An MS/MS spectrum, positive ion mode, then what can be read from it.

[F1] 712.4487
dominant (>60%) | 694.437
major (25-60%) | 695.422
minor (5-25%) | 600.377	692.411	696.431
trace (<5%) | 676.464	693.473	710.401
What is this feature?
Best ion formula, uncertain: C34H59N9NaO6+. It comes off at 9.8 min.
Fragment ions: 695.422 C34H56N8NaO6+ (NH3 lost); 694.437 C34H57N9NaO5+ (H2O lost)

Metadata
Organism or sample type: Fungi
Mass spectrometer: amaZon X
Preparation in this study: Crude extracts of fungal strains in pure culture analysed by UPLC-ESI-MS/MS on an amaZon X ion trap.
Material: crude extract of pure fungal culture
Setting: root endosphere isolate
Method: UPLC-ESI-MS/MS, amaZon X
Title: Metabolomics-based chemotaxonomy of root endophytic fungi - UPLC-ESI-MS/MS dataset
